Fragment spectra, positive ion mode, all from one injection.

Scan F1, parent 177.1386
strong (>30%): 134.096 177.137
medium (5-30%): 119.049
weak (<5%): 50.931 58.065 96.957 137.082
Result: C11H17N2+; most likely C11H16N2 as [M+H]+. No structure assigned. It comes off at 413 s.
Assigned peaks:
- 177.137: C11H17N2+ (precursor)
- 134.096: C9H12N+
- 58.065: C3H8N+
Ranked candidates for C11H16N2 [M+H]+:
- 1-methyl-3-phenylpiperazine, CN1CCNC(c2ccccc2)C1 0.15
- 1-(3-Methylphenyl)piperazine, Cc1cccc(N2CCNCC2)c1 0.10
- 1-(4-methylphenyl)piperazine, Cc1ccc(N2CCNCC2)cc1 0.03
- not listed 0.72

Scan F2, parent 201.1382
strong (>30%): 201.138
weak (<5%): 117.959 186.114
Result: The ion is C13H17N2+. This scan alone may not settle the call. It comes off at 425 s.

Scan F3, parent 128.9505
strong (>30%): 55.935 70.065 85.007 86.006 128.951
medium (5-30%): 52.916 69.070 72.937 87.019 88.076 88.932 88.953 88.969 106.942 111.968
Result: Reads as iron adduct ion (FeC2H3NO2+). This scan alone may not settle the call. It comes off at 423 s.

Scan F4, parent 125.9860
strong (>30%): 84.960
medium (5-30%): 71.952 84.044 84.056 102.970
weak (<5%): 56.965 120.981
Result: Reads as calcium adduct ion (CaC3H4NO2+). It comes off at 423 s.

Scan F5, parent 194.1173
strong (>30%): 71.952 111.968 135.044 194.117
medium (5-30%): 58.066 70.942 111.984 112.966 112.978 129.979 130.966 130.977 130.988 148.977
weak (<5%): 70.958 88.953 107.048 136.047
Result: C11H16NO2+; most likely C11H16NO2 as [M]+. No structure assigned. It comes off at 416 s.

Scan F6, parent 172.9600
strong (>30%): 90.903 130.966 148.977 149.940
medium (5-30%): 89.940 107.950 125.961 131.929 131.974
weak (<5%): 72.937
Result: Likely inorganic or metal-containing ion. It comes off at 424 s.

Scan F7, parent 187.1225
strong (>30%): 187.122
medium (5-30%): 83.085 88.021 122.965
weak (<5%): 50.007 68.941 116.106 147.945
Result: The ion is C12H15N2+. This scan alone may not settle the call. It comes off at 411 s.

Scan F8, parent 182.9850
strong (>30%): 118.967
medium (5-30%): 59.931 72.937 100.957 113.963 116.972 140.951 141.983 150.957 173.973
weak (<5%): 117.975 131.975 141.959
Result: Likely inorganic or metal-containing ion. It comes off at 410 s.

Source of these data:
Mass spectrometer: Q Exactive
Sample: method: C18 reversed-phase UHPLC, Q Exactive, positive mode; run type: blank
Study: SEED - Rat Cecum
Keywords: SEED, CMI, rat, cecum
